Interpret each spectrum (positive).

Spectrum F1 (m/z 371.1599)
58.066 ... 1.3 / 59.050 ... 5.2 <C3H7O+> / 89.060 ... 2.9 / 103.076 ... 2.1 / 105.070 ... 1.7 / 116.968 ... 5.5 / 117.070 ... 1.1 / 118.065 ... 2.1 / 119.073 ... 3.3 / 120.081 ... 66.5 <C8H10N+> / 121.084 ... 2.3 / 128.050 ... 1.5 / 134.096 ... 4.9 <C9H12N+> / 146.060 ... 60.9 <C9H8NO+> / 147.064 ... 2.2 / 166.086 ... 16.8 <C9H12NO2+> / 178.086 ... 100.0 <C10H12NO2+ (loss of C10H11NO3)> / 179.090 ... 4.4 / 195.036 ... 7.0 / 206.081 ... 2.7 / 353.252 ... 2.3 / 371.159 ... 2.4 <C20H23N2O5+ precursor>
-> [M+H]+ of C20H22N2O5; probably COC(=O)NC(Cc1ccccc1)C(=O)NC(Cc1ccccc1)C(=O)O or a near isomer. RT = 111 s.
Candidates for C20H22N2O5 [M+H]+, with the chance of each: COC(=O)NC(Cc1ccccc1)C(=O)NC(Cc1ccccc1)C(=O)O: 76%; none of these: 24%

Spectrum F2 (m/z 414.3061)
59.050 ... 100.0 <C3H7O+> / 73.065 ... 4.5 <C4H9O+> / 87.045 ... 6.0 <C4H7O2+> / 89.060 ... 58.8 <C4H9O2+> / 101.060 ... 10.3 <C5H9O2+> / 101.096 ... 3.9 / 103.076 ... 53.0 <C5H11O2+> / 115.076 ... 3.4 / 117.055 ... 4.8 <C5H9O3+> / 117.091 ... 10.4 <C6H13O2+> / 119.086 ... 3.4 / 121.065 ... 2.9 / 133.086 ... 7.4 <C6H13O3+> / 145.122 ... 4.5 <C8H17O2+> / 147.101 ... 24.1 <C7H15O3+> / 161.117 ... 16.2 <C8H17O3+> / 205.143 ... 13.4 <C10H21O4+> / 219.159 ... 6.2 / 263.185 ... 4.2 / 397.279 ... 51.9 / 398.282 ... 4.3 / 414.302 ... 9.9
-> C19H44NO8+; most likely C19H40O8 as [M+NH4]+. No structure assigned. RT = 112 s.
Candidates for C19H40O8 [M+NH4]+, with the chance of each: CCCCOCCOCCOCCOCCOCCOCCOCCOC: 23%; none of these: 77%

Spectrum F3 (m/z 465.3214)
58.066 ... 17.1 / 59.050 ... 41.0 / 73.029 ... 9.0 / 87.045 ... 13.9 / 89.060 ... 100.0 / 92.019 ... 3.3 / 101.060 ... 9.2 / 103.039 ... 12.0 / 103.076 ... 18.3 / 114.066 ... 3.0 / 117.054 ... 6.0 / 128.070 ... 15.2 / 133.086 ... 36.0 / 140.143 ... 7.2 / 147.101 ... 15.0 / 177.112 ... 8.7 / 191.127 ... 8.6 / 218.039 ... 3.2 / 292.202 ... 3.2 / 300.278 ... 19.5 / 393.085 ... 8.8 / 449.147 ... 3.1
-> Small ions: 133.086 C6H13O3+, 117.054 C5H9O3+, 103.076 C5H11O2+, 103.039 C4H7O3+, 101.060 C5H9O2+, 89.060 C4H9O2+, 87.045 C4H7O2+, 73.029 C3H5O2+. RT = 108 s

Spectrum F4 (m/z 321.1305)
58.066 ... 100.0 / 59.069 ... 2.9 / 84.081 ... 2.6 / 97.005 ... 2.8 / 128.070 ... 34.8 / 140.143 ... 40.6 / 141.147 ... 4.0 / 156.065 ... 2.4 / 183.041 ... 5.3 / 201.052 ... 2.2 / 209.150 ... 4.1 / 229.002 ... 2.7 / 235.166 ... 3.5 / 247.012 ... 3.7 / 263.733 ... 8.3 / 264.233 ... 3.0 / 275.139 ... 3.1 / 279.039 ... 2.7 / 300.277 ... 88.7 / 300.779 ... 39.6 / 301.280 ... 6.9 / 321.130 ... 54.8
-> Tentative composition C12H26KO7+. This ion alone may not settle the call. Much of the strong signal is not assigned to this ion. RT = 109 s

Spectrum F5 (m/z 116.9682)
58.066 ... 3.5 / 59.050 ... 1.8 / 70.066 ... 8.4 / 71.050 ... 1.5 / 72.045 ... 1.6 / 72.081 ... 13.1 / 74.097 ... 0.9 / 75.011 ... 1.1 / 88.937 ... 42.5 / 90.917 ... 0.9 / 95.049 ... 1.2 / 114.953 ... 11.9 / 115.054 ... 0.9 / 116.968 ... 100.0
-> Likely inorganic or metal-containing ion. RT = 113 s

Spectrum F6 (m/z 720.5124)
57.071 ... 6.3 <C4H9+> / 59.050 ... 63.6 <C3H7O+> / 73.029 ... 7.9 <C3H5O2+> / 73.065 ... 5.3 <C4H9O+> / 87.045 ... 13.8 <C4H7O2+> / 87.081 ... 5.1 <C5H11O+> / 89.060 ... 100.0 <C4H9O2+> / 101.060 ... 10.6 <C5H9O2+> / 101.096 ... 10.5 <C6H13O+> / 103.076 ... 28.4 <C5H11O2+> / 117.091 ... 7.4 <C6H13O2+> / 133.086 ... 28.8 <C6H13O3+> / 145.122 ... 9.5 <C8H17O2+> / 147.101 ... 18.0 <C7H15O3+> / 161.117 ... 4.5 <C8H17O3+> / 177.112 ... 5.9 / 189.148 ... 4.8 / 191.128 ... 6.7 <C9H19O4+> / 205.144 ... 6.1 <C10H21O4+> / 372.189 ... 68.9 / 703.482 ... 4.9 / 720.507 ... 18.8 <C34H74NO14+ precursor>
-> Tentative composition C34H74NO14+. RT = 115 s.
Candidates for C34H70O14 [M+NH4]+, with the chance of each: CCCCOCCOCCOCCOCCOCCOCCOCCOCCOCCOCCOCCOCCOCCOCCCC (in silico): 7%; CCCCOCCOCC(C)OCC(C)OCC(C)OCC(C)OCCOCCOCCOCCOCCOCCOCCOCCO: 4%; none of these: 89%

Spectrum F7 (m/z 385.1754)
59.050 ... 1.4 / 89.060 ... 1.7 / 103.054 ... 1.4 / 118.065 ... 1.4 / 119.073 ... 3.1 / 120.081 ... 100.0 <C8H10N+> / 121.065 ... 1.9 / 121.084 ... 3.3 / 128.049 ... 1.4 / 131.049 ... 1.2 / 134.096 ... 3.9 / 146.060 ... 43.5 <C9H8NO+> / 147.063 ... 1.8 / 163.075 ... 1.4 / 178.086 ... 66.0 <C10H12NO2+> / 179.089 ... 3.3 / 180.102 ... 39.3 <C10H14NO2+> / 181.105 ... 1.7 / 206.080 ... 1.3 / 325.153 ... 1.7 / 353.149 ... 2.2 / 385.175 ... 1.8 <C21H25N2O5+ precursor>
-> Tentatively COC(=O)NC(Cc1ccccc1)C(=O)NC(Cc1ccccc1)C(=O)OC or a related isomer (C21H24N2O5, [M+H]+). RT = 111 s.
Candidates for C21H24N2O5 [M+H]+, with the chance of each: COC(=O)NC(Cc1ccccc1)C(=O)NC(Cc1ccccc1)C(=O)OC: 33%; COC(=O)C(Cc1ccccc1)NC(=O)NC(Cc1ccccc1)C(=O)OC: 4%; none of these: 63%

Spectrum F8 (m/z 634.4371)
59.050 ... 46.1 <C3H7O+> / 73.029 ... 8.6 <C3H5O2+> / 73.065 ... 3.3 / 87.045 ... 15.8 <C4H7O2+> / 89.060 ... 100.0 <C4H9O2+> / 90.063 ... 4.6 / 92.021 ... 3.8 / 101.060 ... 10.8 <C5H9O2+> / 103.039 ... 8.8 <C4H7O3+> / 103.076 ... 19.1 <C5H11O2+> / 117.055 ... 4.8 <C5H9O3+> / 129.091 ... 3.7 / 133.086 ... 40.5 <C6H13O3+> / 134.089 ... 2.9 / 145.086 ... 2.9 / 147.101 ... 15.9 <C7H15O3+> / 177.112 ... 9.9 <C8H17O4+> / 191.128 ... 8.5 <C9H19O4+> / 235.154 ... 4.0 / 315.035 ... 3.0 / 617.410 ... 7.6 <C29H61O13+ (loss of NH3)> / 634.442 ... 11.5 <C29H64NO13+ precursor>
-> C29H64NO13+; most likely C29H60O13 as [M+NH4]+. No structure assigned. RT = 108 s.
Candidates for C29H60O13 [M+NH4]+, with the chance of each: CCCCOCCOCCOCCOCCOCCOCCOCCOCCOCCOCCOCCOCCOC: 14%; none of these: 86%

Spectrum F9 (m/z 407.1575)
58.066 ... 1.4 <C3H8N+> / 59.050 ... 2.3 <C3H7O+> / 59.061 ... 14.0 <C2H7N2+> / 81.070 ... 0.9 <C6H9+> / 89.060 ... 4.0 / 93.070 ... 0.9 <C7H9+> / 95.086 ... 0.8 <C7H11+> / 97.065 ... 0.9 <C6H9O+> / 99.044 ... 0.6 <C5H7O2+> / 101.060 ... 1.0 <C5H9O2+> / 103.076 ... 1.1 <C5H11O2+> / 105.070 ... 3.1 <C8H9+> / 106.073 ... 1.7 / 109.101 ... 1.0 <C8H13+> / 121.065 ... 1.6 <C8H9O+> / 122.068 ... 0.5 / 133.086 ... 0.9 / 218.040 ... 1.3 / 291.149 ... 0.9 <C19H19N2O+ (loss of C2H5NaO4)> / 304.202 ... 1.1 / 375.131 ... 1.3 <C20H20N2NaO4+ (loss of CH4O)> / 407.157 ... 100.0 <C21H24N2NaO5+ precursor>
-> Tentatively COC(=O)NC(Cc1ccccc1)C(=O)NC(Cc1ccccc1)C(=O)OC or a related isomer (C21H24N2O5, [M+Na]+). This ion alone may not settle the call. RT = 113 s

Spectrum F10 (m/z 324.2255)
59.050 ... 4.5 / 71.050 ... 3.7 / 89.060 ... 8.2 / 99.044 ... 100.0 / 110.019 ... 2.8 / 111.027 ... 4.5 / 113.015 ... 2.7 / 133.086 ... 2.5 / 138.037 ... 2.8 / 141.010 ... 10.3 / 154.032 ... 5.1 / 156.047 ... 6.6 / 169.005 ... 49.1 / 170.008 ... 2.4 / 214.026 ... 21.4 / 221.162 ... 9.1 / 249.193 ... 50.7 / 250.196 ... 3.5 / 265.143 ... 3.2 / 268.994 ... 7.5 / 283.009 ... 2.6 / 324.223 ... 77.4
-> Precursor loses C2H5NO2 to 249.193. Small ions: 99.044 C5H7O2+, 89.060 C4H9O2+. RT = 110 s

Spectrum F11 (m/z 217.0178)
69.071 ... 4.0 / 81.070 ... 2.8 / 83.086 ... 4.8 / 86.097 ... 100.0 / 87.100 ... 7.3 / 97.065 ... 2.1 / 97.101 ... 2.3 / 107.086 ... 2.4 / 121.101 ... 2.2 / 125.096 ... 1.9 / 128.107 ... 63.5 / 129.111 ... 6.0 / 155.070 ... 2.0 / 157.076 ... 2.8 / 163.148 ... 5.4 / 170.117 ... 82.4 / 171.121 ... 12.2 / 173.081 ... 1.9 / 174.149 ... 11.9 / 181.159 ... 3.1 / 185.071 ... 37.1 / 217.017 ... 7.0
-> No annotation. RT = 112 s

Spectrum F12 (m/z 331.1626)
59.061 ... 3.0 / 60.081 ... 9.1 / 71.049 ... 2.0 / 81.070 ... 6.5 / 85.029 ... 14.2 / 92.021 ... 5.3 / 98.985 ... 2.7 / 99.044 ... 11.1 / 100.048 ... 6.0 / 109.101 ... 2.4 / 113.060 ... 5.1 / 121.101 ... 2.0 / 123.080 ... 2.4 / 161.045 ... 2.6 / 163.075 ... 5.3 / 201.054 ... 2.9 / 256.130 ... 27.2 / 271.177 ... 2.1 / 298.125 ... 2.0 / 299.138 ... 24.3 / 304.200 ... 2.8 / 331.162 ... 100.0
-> Precursor loses CH4O to 299.138, C2H5NO2 to 256.130. Small ions: 113.060 C6H9O2+, 109.101 C8H13+, 99.044 C5H7O2+, 85.029 C4H5O2+, 81.070 C6H9+, 71.049 C4H7O+. RT = 115 s

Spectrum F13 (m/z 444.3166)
59.050 ... 54.2 <C3H7O+> / 59.061 ... 24.4 / 60.082 ... 11.5 / 87.045 ... 8.7 <C4H7O2+> / 89.060 ... 100.0 <C4H9O2+> / 101.060 ... 7.8 <C5H9O2+> / 103.076 ... 31.8 <C5H11O2+> / 120.081 ... 18.7 / 133.086 ... 33.9 <C6H13O3+> / 146.060 ... 3.6 / 147.101 ... 26.6 <C7H15O3+> / 161.117 ... 4.8 <C8H17O3+> / 177.112 ... 6.8 <C8H17O4+> / 178.086 ... 12.0 <C10H12NO2+> / 180.102 ... 7.6 <C10H14NO2+> / 191.128 ... 10.9 <C9H19O4+> / 205.143 ... 6.0 <C10H21O4+> / 249.170 ... 5.0 / 385.175 ... 4.2 / 427.290 ... 46.8 <C20H43O9+ (loss of NH3)> / 428.293 ... 4.1 / 444.319 ... 8.6 <C20H46NO9+ precursor>
-> C20H46NO9+; most likely C20H42O9 as [M+NH4]+. No structure assigned. RT = 112 s

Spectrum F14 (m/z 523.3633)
58.066 ... 11.8 / 59.050 ... 52.4 <C3H7O+> / 73.029 ... 9.6 <C3H5O2+> / 73.065 ... 2.5 / 85.065 ... 2.6 / 87.044 ... 15.7 <C4H7O2+> / 89.060 ... 100.0 / 101.060 ... 10.5 <C5H9O2+> / 102.092 ... 22.7 / 103.039 ... 12.2 <C4H7O3+> / 103.076 ... 22.4 <C5H11O2+> / 117.055 ... 7.5 <C5H9O3+> / 133.086 ... 38.8 / 140.143 ... 2.9 / 147.101 ... 15.8 <C7H15O3+> / 177.112 ... 10.5 / 191.128 ... 8.2 <C9H19O4+> / 205.143 ... 2.7 / 218.040 ... 6.0 / 235.154 ... 5.7 / 300.277 ... 10.3 / 300.779 ... 2.8
-> Tentative composition C30H51O7+. This spectrum alone may not be enough to confirm it. RT = 108 s

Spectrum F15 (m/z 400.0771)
59.050 ... 12.7 <C3H7O+> / 65.039 ... 4.0 / 89.060 ... 17.4 <C4H9O2+> / 92.050 ... 53.1 / 103.076 ... 8.7 <C5H11O2+> / 122.060 ... 31.0 <C7H8NO+> / 133.086 ... 5.3 <C6H13O3+> / 138.055 ... 19.7 <C7H8NO2+> / 140.070 ... 8.9 <C7H10NO2+> / 147.101 ... 5.7 / 152.070 ... 52.9 <C8H10NO2+> / 153.078 ... 3.7 / 168.065 ... 22.2 / 170.081 ... 9.9 / 185.052 ... 16.5 / 216.032 ... 5.3 / 303.081 ... 7.5 / 304.089 ... 6.3 <C15H16N2O3S+•> / 321.092 ... 4.0 / 336.115 ... 15.9 / 383.264 ... 10.5 / 400.077 ... 100.0 <C16H16F2N3O5S+ precursor>
-> Likely COc1ccnc(CS(=O)(=O)c2nc3ccc(OC(F)F)cc3[nH]2)c1OC (C16H15F2N3O5S, [M+H]+). RT = 111 s.
Candidates for C16H15F2N3O5S [M+H]+, with the chance of each: COc1ccnc(CS(=O)(=O)c2nc3ccc(OC(F)F)cc3[nH]2)c1OC: 80%; none of these: 20%

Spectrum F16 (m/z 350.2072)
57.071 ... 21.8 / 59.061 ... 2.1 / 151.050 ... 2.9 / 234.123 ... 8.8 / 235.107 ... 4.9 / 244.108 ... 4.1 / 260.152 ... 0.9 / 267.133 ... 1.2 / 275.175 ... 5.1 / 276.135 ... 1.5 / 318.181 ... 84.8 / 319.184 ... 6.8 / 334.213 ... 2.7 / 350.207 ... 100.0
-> C18H28N3O4+; most likely C18H27N3O4 as [M+H]+. No structure assigned. RT = 112 s

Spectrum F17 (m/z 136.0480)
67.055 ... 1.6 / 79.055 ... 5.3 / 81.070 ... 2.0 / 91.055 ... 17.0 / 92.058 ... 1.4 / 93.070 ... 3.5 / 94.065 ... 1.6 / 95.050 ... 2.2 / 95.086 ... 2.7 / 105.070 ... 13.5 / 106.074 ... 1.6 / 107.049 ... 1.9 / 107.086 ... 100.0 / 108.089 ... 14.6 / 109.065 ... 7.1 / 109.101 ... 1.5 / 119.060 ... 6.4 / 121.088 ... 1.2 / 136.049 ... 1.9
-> Tentative composition C4H7N3NaO+. A better scan would help confirm this. Much of the strong signal is not assigned to this ion. RT = 111 s

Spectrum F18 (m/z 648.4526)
59.050 ... 50.6 <C3H7O+> / 73.029 ... 7.1 <C3H5O2+> / 73.065 ... 3.9 / 85.065 ... 3.7 / 87.045 ... 15.8 <C4H7O2+> / 89.060 ... 100.0 <C4H9O2+> / 101.060 ... 13.2 <C5H9O2+> / 101.096 ... 3.7 / 103.076 ... 26.4 <C5H11O2+> / 117.091 ... 3.5 / 131.071 ... 3.6 / 133.086 ... 36.0 <C6H13O3+> / 147.101 ... 17.8 <C7H15O3+> / 161.117 ... 4.4 <C8H17O3+> / 177.112 ... 8.9 <C8H17O4+> / 191.127 ... 9.6 <C9H19O4+> / 205.144 ... 4.5 <C10H21O4+> / 235.154 ... 3.3 / 249.170 ... 3.1 / 299.138 ... 4.4 / 631.424 ... 7.2 / 648.452 ... 16.5 <C30H66NO13+ precursor>
-> C30H66NO13+; most likely C30H62O13 as [M+NH4]+. No structure assigned. RT = 112 s

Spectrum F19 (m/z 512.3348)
56.927 ... 2.3 / 57.071 ... 3.0 / 60.082 ... 5.7 <C3H10N+> / 71.074 ... 1.1 / 71.086 ... 3.5 / 85.102 ... 2.2 / 86.097 ... 22.8 <C5H12N+> / 89.060 ... 1.5 / 101.060 ... 1.5 / 104.107 ... 58.0 <C5H14NO+> / 105.110 ... 1.7 / 111.044 ... 1.3 / 116.968 ... 1.2 / 125.000 ... 8.0 <C2H6O4P+> / 129.055 ... 1.4 / 184.073 ... 100.0 <C5H15NO4P+> / 185.077 ... 2.1 / 195.036 ... 1.6 / 311.259 ... 1.5 / 494.324 ... 5.4 <C24H49NO7P+ (loss of H2O)> / 512.334 ... 42.8 <C24H51NO8P+ precursor>
-> Tentatively the lipid LPC 16:0;O (C24H50NO8P, [M+H]+). RT = 114 s

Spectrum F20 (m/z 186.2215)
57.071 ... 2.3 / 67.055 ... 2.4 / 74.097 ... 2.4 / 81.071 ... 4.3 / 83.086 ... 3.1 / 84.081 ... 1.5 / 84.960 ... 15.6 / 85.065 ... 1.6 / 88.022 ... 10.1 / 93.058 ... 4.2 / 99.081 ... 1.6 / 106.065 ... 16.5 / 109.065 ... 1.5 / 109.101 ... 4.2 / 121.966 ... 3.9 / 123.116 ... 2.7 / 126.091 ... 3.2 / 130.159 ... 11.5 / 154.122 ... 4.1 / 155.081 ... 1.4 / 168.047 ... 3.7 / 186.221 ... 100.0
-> The ion is C12H28N+. RT = 114 s

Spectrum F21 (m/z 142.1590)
56.050 ... 3.0 <C3H6N+ (loss of C6H14)> / 57.071 ... 4.2 <C4H9+ (loss of C5H11N)> / 58.066 ... 21.2 <C3H8N+ (loss of C6H12)> / 69.071 ... 31.8 <C5H9+ (loss of C4H11N)> / 70.066 ... 11.7 <C4H8N+ (loss of C5H12)> / 72.045 ... 3.4 / 72.081 ... 3.7 <C4H10N+ (loss of C5H10)> / 82.990 ... 2.6 / 83.050 ... 4.6 / 83.086 ... 11.1 <C6H11+ (loss of C3H9N)> / 84.081 ... 47.3 <C5H10N+ (loss of C4H10)> / 85.065 ... 8.0 / 96.081 ... 3.3 / 97.065 ... 2.6 / 98.097 ... 3.0 <C6H12N+ (loss of C3H8)> / 99.081 ... 3.8 / 100.076 ... 72.9 / 101.079 ... 8.4 / 114.055 ... 4.1 / 125.132 ... 6.7 <C9H17+ (loss of NH3)> / 126.091 ... 6.0 / 142.159 ... 100.0 <C9H20N+ precursor>
-> The ion is C9H20N+. RT = 110 s

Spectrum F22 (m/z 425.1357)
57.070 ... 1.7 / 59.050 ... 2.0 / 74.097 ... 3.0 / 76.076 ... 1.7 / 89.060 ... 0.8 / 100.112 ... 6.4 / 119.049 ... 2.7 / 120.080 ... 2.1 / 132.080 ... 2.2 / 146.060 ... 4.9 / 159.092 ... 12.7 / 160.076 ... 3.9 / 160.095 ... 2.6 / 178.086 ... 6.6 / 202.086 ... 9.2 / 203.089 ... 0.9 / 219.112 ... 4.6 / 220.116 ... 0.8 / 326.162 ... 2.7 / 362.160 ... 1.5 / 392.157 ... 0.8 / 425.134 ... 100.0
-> Small ions: 160.076 C10H10NO+, 159.092 C10H11N2+, 100.112 C6H14N+, 89.060 C4H9O2+, 76.076 C3H10NO+, 74.097 C4H12N+, 59.050 C3H7O+, 57.070 C4H9+. RT = 116 s

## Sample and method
Organism: Homo sapiens
Acquired on: Q-Exactive MS
Study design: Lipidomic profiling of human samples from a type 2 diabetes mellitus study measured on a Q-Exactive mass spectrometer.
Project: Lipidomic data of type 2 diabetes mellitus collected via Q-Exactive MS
